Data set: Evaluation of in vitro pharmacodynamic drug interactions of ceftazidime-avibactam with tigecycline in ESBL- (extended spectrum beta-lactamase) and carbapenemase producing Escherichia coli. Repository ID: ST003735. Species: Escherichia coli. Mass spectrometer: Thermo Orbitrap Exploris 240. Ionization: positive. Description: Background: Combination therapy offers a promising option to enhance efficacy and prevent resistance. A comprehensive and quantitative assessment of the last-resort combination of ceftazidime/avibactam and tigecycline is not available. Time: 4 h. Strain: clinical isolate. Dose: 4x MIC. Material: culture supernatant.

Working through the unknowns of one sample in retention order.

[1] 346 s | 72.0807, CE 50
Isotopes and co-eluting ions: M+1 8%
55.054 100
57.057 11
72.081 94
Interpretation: Ion formula C4H10N+; adduct and structure open. Confidence 1.00.

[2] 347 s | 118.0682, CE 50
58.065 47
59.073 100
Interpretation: Ion formula probably C5H12NS+. Confidence 0.59. The spectrum may be mixed.

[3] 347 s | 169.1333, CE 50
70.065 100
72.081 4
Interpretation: Likely formula C9H16N2O ([M+H]+, ion C9H17N2O+). Confidence 0.88.

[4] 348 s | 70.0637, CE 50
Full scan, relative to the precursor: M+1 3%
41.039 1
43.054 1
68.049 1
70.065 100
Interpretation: Fragment formulas: 43.054 C3H7+, 41.039 C3H5+. Ion formula probably C4H8N+. Confidence 0.88.

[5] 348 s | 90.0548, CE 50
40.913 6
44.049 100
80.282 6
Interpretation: Likely formula C3H7NO2 ([M+H]+, ion C3H8NO2+). Likely class: Carboxylic acids and derivatives. A better scan would help confirm this. Confidence 0.92.
Ranked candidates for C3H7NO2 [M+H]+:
  0.46 Alanine, CC(N)C(=O)O
  0.12 Sarcosine, CNCC(=O)O
  0.42 none of these

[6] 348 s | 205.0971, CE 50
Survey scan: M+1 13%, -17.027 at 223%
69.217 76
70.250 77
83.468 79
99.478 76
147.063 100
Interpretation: Ion formula C11H13N2O2+; adduct and structure open. A better scan would help confirm this. Much of the strong signal is not assigned to this ion.

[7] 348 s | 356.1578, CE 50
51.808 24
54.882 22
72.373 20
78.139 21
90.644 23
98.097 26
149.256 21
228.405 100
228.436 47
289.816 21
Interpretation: Ion formula C14H27KN3O5+; adduct and structure open. This ion alone may not settle the call. Much of the strong signal is not assigned to this ion.

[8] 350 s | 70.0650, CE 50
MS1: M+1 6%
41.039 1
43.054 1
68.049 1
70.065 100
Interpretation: Main product ions: 43.054 C3H7+, 41.039 C3H5+. Ion formula C4H8N+; adduct and structure open. May be an in-source fragment. Confidence 0.99.
